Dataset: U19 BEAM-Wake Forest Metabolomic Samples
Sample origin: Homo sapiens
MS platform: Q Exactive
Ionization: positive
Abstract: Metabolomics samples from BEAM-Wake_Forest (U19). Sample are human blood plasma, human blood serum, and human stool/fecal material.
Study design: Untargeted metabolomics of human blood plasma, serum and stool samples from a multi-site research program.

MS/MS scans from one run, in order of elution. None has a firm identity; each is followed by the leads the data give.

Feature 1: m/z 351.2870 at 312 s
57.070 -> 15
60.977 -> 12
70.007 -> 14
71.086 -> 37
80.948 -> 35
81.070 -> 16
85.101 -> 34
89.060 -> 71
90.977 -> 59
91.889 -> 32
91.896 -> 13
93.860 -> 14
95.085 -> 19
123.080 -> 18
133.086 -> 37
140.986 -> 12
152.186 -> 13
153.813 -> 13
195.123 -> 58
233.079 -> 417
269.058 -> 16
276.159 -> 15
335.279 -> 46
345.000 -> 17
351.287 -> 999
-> Low-mass fragments fit 133.086 C6H13O3+, 89.060 C4H9O2+, 85.101 C6H13+, 71.086 C5H11+. No confident formula. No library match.

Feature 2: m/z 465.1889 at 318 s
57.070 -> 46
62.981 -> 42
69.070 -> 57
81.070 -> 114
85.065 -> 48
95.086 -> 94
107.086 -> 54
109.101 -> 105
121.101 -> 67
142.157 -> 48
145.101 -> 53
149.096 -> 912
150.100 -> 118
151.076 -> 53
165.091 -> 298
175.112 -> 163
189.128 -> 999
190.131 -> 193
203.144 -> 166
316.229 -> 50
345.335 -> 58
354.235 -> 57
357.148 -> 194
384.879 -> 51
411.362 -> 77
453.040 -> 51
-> Ion C25H30NaO7+, likely [M+Na]+ of C25H30O7; structure open. Another ion of the same compound would help confirm this.

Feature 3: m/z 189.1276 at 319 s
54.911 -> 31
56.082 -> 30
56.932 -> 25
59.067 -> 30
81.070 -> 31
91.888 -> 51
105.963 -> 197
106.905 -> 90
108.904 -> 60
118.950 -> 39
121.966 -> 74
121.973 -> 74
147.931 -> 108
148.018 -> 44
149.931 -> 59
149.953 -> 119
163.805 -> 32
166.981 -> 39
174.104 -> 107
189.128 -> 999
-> Tentative composition C13H17O+. May be an in-source fragment.

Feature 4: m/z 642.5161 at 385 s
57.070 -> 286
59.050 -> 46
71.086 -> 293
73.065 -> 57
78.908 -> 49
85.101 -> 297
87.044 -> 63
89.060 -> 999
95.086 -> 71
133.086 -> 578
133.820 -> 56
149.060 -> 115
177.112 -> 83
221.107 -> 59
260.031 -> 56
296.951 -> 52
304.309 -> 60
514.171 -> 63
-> Peaks explained: 133.086 C6H13O3+, 89.060 C4H9O2+. [M+NH4]+ of C33H68O10; a weak lead is CCCCCCCCCCCCCCCOCCOCCOCCOCCOCCOCCOCCOCCOCCO or something close to it. Likely class: Organooxygen compounds.
Chance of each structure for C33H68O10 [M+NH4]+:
CCCCCCCCCCCCCCCOCCOCCOCCOCCOCCOCCOCCOCCOCCO, p=57%
none of these, p=43%

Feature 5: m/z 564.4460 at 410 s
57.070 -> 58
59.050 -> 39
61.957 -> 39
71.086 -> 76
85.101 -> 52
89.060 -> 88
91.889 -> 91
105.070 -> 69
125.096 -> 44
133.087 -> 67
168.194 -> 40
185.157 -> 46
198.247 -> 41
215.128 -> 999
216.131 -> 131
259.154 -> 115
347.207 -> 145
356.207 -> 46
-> Ion C30H62NO8+, likely [M+NH4]+ of C30H58O8; structure open.

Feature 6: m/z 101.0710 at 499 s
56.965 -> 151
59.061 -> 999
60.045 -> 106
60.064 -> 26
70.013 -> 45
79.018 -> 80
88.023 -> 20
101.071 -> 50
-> Losses from the precursor: C2H2O to 59.061. Ion C4H9N2O+, likely [M+H]+ of C4H8N2O; structure open.
Chance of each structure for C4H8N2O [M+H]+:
N-(1-aminoethenyl)acetamide, C=C(N)NC(C)=O, p=19%
N-(methyliminomethyl)acetamide, CN=CNC(C)=O, p=7%
none of these, p=74%
